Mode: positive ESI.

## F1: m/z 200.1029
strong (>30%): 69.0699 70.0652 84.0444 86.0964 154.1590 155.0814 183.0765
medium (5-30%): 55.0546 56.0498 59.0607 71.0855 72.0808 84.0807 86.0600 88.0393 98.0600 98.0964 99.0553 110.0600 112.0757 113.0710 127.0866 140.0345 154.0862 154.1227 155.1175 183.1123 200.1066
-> Best ion formula, uncertain: C8H14N3O3+. The call may need more than this one scan. It comes off at 5 s.
Assigned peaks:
- 55.0546 C4H7+
- 56.0498 C3H6N+
- 59.0607 C2H7N2+
- 69.0699 C5H9+
- 70.0652 C4H8N+
- 71.0855 C5H11+
- 72.0808 C4H10N+
- 84.0444 C4H6NO+
- 84.0807 C5H10N+
- 86.0600 C4H8NO+
- 86.0964 C5H12N+
- 88.0393 C3H6NO2+
- 98.0600 C5H8NO+
- 98.0964 C6H12N+
- 99.0553 C4H7N2O+
- 110.0600 C6H8NO+ loss of C2H6N2O2
- 112.0757 C6H10NO+ loss of C2H4N2O2
- 113.0710 C5H9N2O+ loss of C3H5NO2
- 127.0866 C6H11N2O+ loss of C2H3NO2
- 140.0345 C6H6NO3+ loss of C2H8N2
- 155.0814 C7H11N2O2+ loss of CH3NO
- 183.0765 C8H11N2O3+ loss of NH3
Structure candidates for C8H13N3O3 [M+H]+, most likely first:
- 3-[(2S,5S)-5-methyl-3,6-dioxopiperazin-2-yl]propanamide, CC1NC(=O)C(CCC(N)=O)NC1=O (19%)
- not listed (81%)

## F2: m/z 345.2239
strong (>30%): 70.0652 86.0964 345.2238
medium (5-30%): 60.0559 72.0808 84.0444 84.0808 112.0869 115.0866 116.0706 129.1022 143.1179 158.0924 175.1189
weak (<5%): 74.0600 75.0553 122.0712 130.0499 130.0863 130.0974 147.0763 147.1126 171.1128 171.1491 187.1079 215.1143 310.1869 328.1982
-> Tentatively Gly-Ile-Arg, CCC(C)C(NC(=O)CN)C(=O)NC(CCCN=C(N)N)C(=O)O or a related isomer (C14H28N6O4, [M+H]+). Likely class: Polypeptides. It comes off at 25 s.
Assigned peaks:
- 70.0652 C4H8N+
- 72.0808 C4H10N+
- 74.0600 C3H8NO+
- 75.0553 C2H7N2O+
- 84.0444 C4H6NO+
- 84.0808 C5H10N+
- 86.0964 C5H12N+
- 112.0869 C5H10N3+
- 115.0866 C5H11N2O+
- 116.0706 C5H10NO2+
- 122.0712 C6H8N3+
- 129.1022 C6H13N2O+
- 130.0499 C5H8NO3+
- 130.0863 C6H12NO2+
- 130.0974 C5H12N3O+
- 143.1179 C7H15N2O+
- 147.0763 C5H11N2O3+
- 147.1126 C6H15N2O2+
- 158.0924 C6H12N3O2+
- 171.1128 C8H15N2O2+
- 171.1491 C9H19N2O+
- 175.1189 C6H15N4O2+
- 187.1079 C8H15N2O3+
- 215.1143 C8H15N4O3+
- 310.1869 C14H24N5O3+ loss of H2O + NH3
- 328.1982 C14H26N5O4+ loss of NH3
- 345.2238 C14H29N6O4+ (precursor)

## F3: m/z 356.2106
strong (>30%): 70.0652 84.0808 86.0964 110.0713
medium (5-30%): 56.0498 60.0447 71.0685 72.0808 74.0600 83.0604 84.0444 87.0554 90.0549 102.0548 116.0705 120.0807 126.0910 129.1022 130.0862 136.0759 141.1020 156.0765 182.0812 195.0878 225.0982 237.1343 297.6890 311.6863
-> By mass alone: 156.0765 C6H10N3O2+, 141.1020 C7H13N2O+, 136.0759 C8H10NO+, 130.0862 C6H12NO2+, 129.1022 C6H13N2O+, 120.0807 C8H10N+, 116.0705 C5H10NO2+, 110.0713 C5H8N3+, 102.0548 C4H8NO2+, 90.0549 C3H8NO2+, 87.0554 C3H7N2O+, 86.0964 C5H12N+, 84.0808 C5H10N+, 84.0444 C4H6NO+, 83.0604 C4H7N2+, 74.0600 C3H8NO+, 72.0808 C4H10N+, 70.0652 C4H8N+, 60.0447 C2H6NO+, 56.0498 C3H6N+. Often a marker: 136.0759 (tyrosine immonium), 110.0713 (histidine immonium), 86.0964 (leucine or isoleucine immonium); isomers are possible. Formula candidates: C16H30N5O2S+, score 0.12. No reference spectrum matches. It comes off at 51 s.

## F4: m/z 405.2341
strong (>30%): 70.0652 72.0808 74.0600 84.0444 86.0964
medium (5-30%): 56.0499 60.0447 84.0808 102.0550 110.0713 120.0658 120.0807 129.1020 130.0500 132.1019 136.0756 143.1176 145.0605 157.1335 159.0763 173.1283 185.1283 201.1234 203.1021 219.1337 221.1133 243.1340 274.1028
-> Best ion formula, uncertain: C17H33N4O7+. It comes off at 89 s.
Assigned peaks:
- 56.0499 C3H6N+
- 60.0447 C2H6NO+
- 70.0652 C4H8N+
- 72.0808 C4H10N+
- 74.0600 C3H8NO+
- 84.0444 C4H6NO+
- 84.0808 C5H10N+
- 86.0964 C5H12N+
- 102.0550 C4H8NO2+
- 110.0713 C5H8N3+
- 120.0658 C4H10NO3+
- 120.0807 C8H10N+
- 129.1020 C6H13N2O+
- 130.0500 C5H8NO3+
- 132.1019 C6H14NO2+
- 136.0756 C8H10NO+
- 143.1176 C7H15N2O+
- 145.0605 C5H9N2O3+
- 157.1335 C8H17N2O+
- 159.0763 C6H11N2O3+
- 173.1283 C8H17N2O2+
- 185.1283 C9H17N2O2+
- 201.1234 C9H17N2O3+
- 203.1021 C8H15N2O4+
- 219.1337 C9H19N2O4+
- 221.1133 C8H17N2O5+
- 243.1340 C11H19N2O4+
- 274.1028 C10H16N3O6+

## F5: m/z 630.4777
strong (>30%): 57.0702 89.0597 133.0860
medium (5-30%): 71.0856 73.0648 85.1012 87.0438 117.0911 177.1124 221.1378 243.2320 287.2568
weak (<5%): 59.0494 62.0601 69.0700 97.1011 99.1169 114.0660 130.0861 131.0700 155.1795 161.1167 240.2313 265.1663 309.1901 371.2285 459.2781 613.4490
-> Tentatively CCCCCCCCCCCOCCOCCOCCOCCOCCOCCOCCOCCOCCOCCO or a related isomer (C31H64O11, [M+NH4]+). Likely class: Organooxygen compounds. It comes off at 182 s.
Assigned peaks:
- 57.0702 C4H9+
- 71.0856 C5H11+
- 73.0648 C4H9O+
- 85.1012 C6H13+
- 87.0438 C4H7O2+
- 89.0597 C4H9O2+
- 117.0911 C6H13O2+
- 133.0860 C6H13O3+
- 177.1124 C8H17O4+
- 221.1378 C10H21O5+
- 243.2320 C15H31O2+
- 287.2568 C17H35O3+
Structure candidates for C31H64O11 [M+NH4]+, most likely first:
- CCCCCCCCCCCOCCOCCOCCOCCOCCOCCOCCOCCOCCOCCO (60%)
- not listed (40%)

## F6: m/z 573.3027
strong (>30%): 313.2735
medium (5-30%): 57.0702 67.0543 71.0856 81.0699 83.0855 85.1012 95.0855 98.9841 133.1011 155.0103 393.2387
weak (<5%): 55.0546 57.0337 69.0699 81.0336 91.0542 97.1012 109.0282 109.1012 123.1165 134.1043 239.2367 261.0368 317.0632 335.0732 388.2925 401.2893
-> A weak lead: LPI 16:0, C25H49O12P, [M+H]+. It comes off at 211 s.
Assigned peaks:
- 55.0546 C4H7+
- 57.0337 C3H5O+
- 57.0702 C4H9+
- 67.0543 C5H7+
- 69.0699 C5H9+
- 71.0856 C5H11+
- 81.0336 C5H5O+
- 81.0699 C6H9+
- 83.0855 C6H11+
- 85.1012 C6H13+
- 95.0855 C7H11+
- 98.9841 H4O4P+
- 109.1012 C8H13+
- 133.1011 C10H13+
- 155.0103 C3H8O5P+
- 313.2735 C19H37O3+
- 393.2387 C19H38O6P+

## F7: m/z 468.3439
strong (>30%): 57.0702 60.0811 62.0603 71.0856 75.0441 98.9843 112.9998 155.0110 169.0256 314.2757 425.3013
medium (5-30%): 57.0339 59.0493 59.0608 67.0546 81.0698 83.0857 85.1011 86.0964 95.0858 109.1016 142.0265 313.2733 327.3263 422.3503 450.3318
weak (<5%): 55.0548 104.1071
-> A weak lead: LPE O-18:0, C23H50NO6P, [M+H]+. The call may need more than this one scan. It comes off at 233 s.
Assigned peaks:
- 55.0548 C4H7+
- 57.0339 C3H5O+
- 57.0702 C4H9+
- 59.0493 C3H7O+
- 60.0811 C3H10N+
- 62.0603 C2H8NO+
- 67.0546 C5H7+
- 71.0856 C5H11+
- 75.0441 C3H7O2+
- 81.0698 C6H9+
- 83.0857 C6H11+
- 85.1011 C6H13+
- 86.0964 C5H12N+
- 95.0858 C7H11+
- 98.9843 H4O4P+
- 104.1071 C5H14NO+
- 109.1016 C8H13+
- 112.9998 CH6O4P+
- 142.0265 C2H9NO4P+
- 155.0110 C3H8O5P+
- 169.0256 C4H10O5P+
- 313.2733 C19H37O3+
- 327.3263 C21H43O2+
- 425.3013 C21H46O6P+ loss of C2H5N

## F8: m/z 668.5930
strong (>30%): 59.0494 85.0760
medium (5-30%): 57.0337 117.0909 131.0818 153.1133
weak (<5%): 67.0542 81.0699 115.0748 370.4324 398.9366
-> By mass alone: 153.1133 C7H13N4+, 131.0818 C5H11N2O2+, 117.0909 C6H13O2+, 85.0760 C4H9N2+, 59.0494 C3H7O+, 57.0337 C3H5O+. Formula candidates: C39H78N3O5+, score 0.25. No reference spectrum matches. It comes off at 255 s.

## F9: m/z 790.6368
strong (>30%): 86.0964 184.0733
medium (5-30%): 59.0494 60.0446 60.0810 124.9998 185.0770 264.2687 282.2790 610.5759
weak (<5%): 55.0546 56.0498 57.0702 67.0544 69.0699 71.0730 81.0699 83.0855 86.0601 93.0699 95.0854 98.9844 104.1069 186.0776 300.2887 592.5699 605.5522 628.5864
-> Mass differences fit C6H12O6 to 610.5759. By mass alone: 86.0964 C5H12N+, 60.0810 C3H10N+, 60.0446 C2H6NO+, 59.0494 C3H7O+. No confident formula. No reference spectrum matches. It comes off at 264 s.

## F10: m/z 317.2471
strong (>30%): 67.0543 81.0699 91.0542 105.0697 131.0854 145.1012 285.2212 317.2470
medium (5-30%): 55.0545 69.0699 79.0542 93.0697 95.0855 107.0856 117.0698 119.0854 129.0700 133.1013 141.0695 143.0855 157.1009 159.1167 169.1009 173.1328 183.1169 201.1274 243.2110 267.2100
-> Mass differences fit CH4O to 285.2212. By mass alone: 173.1328 C13H17+, 159.1167 C12H15+, 157.1009 C12H13+, 145.1012 C11H13+, 143.0855 C11H11+, 133.1013 C10H13+, 131.0854 C10H11+, 129.0700 C10H9+, 119.0854 C9H11+, 117.0698 C9H9+, 107.0856 C8H11+, 105.0697 C8H9+, 95.0855 C7H11+, 93.0697 C7H9+, 91.0542 C7H7+, 81.0699 C6H9+, 79.0542 C6H7+, 69.0699 C5H9+, 67.0543 C5H7+, 55.0545 C4H7+. Often a marker: 91.0542 (benzyl or tropylium); isomers are possible. No confident formula. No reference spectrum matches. It comes off at 281 s.

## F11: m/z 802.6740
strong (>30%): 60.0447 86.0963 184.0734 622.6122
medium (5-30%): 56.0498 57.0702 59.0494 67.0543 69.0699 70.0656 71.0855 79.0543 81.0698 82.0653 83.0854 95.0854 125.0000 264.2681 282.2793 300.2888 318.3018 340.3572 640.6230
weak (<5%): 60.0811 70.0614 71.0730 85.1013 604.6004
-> Mass differences fit C6H10O5 to 640.6230, C6H12O6 to 622.6122. By mass alone: 95.0854 C7H11+, 86.0963 C5H12N+, 83.0854 C6H11+, 82.0653 C5H8N+, 81.0698 C6H9+, 79.0543 C6H7+, 71.0855 C5H11+, 70.0656 C4H8N+, 69.0699 C5H9+, 67.0543 C5H7+, 60.0447 C2H6NO+, 59.0494 C3H7O+, 57.0702 C4H9+, 56.0498 C3H6N+. No confident formula. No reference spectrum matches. It comes off at 286 s.

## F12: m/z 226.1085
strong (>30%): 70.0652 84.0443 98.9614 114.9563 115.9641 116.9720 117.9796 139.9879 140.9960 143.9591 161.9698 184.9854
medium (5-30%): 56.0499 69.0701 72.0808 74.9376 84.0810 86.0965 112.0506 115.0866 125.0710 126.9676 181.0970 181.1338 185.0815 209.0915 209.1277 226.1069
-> By mass alone: 86.0965 C5H12N+, 84.0810 C5H10N+, 84.0443 C4H6NO+, 72.0808 C4H10N+, 70.0652 C4H8N+, 69.0701 C5H9+, 56.0499 C3H6N+. Often a marker: 84.0810 (lysine or pipecolate immonium), 84.0443 (glutamate or glutamine fragment), 70.0652 (proline immonium); isomers are possible. No confident formula. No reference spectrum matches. It comes off at 297 s.

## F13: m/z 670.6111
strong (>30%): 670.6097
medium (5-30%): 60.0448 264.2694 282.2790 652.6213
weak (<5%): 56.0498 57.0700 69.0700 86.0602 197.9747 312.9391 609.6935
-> A weak lead: Cer 42:2;O2, C42H81NO3, [M+Na]+. It comes off at 326 s.
Assigned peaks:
- 56.0498 C3H6N+
- 57.0700 C4H9+
- 60.0448 C2H6NO+
- 69.0700 C5H9+
- 86.0602 C4H8NO+
- 264.2694 C18H34N+
- 282.2790 C18H36NO+
- 670.6097 C42H81NNaO3+ (precursor)

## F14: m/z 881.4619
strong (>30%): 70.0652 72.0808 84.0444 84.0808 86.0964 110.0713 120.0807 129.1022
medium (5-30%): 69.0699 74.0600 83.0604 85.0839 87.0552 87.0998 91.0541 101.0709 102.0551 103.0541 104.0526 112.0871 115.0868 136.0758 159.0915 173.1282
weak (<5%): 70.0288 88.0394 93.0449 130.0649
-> By mass alone: 159.0915 C10H11N2+, 136.0758 C8H10NO+, 129.1022 C6H13N2O+, 120.0807 C8H10N+, 115.0868 C5H11N2O+, 112.0871 C5H10N3+, 110.0713 C5H8N3+, 103.0541 C8H7+, 102.0551 C4H8NO2+, 101.0709 C4H9N2O+, 91.0541 C7H7+, 87.0552 C3H7N2O+, 86.0964 C5H12N+, 84.0808 C5H10N+, 84.0444 C4H6NO+, 83.0604 C4H7N2+, 74.0600 C3H8NO+, 72.0808 C4H10N+, 70.0652 C4H8N+, 69.0699 C5H9+. Often a marker: 136.0758 (tyrosine immonium), 120.0807 (phenylalanine immonium), 110.0713 (histidine immonium); isomers are possible. No confident formula. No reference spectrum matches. It comes off at 357 s.

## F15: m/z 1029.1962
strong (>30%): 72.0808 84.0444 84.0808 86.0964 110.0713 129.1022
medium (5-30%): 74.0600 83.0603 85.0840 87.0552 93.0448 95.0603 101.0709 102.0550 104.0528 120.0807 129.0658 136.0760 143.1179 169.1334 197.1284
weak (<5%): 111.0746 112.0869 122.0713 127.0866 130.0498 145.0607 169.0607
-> By mass alone: 169.1334 C9H17N2O+, 143.1179 C7H15N2O+, 136.0760 C8H10NO+, 129.1022 C6H13N2O+, 129.0658 C5H9N2O2+, 120.0807 C8H10N+, 110.0713 C5H8N3+, 102.0550 C4H8NO2+, 101.0709 C4H9N2O+, 95.0603 C5H7N2+, 93.0448 C5H5N2+, 87.0552 C3H7N2O+, 86.0964 C5H12N+, 84.0808 C5H10N+, 84.0444 C4H6NO+, 83.0603 C4H7N2+, 74.0600 C3H8NO+, 72.0808 C4H10N+. Often a marker: 110.0713 (histidine immonium), 86.0964 (leucine or isoleucine immonium), 84.0808 (lysine or pipecolate immonium); isomers are possible. No confident formula. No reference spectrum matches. It comes off at 368 s.

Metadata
Sample origin: Mus musculus
MS platform: Q Exactive
Material: small intestine tissue
Health: Chagas disease
Time: 12 days post infection
Method: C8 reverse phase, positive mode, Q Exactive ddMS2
Distance from anus: 50 cm
Setting: duodenum
Treatment: Trypanosoma cruzi infection
Data set: Mice GIMap Small-Intestine Positive
Accession: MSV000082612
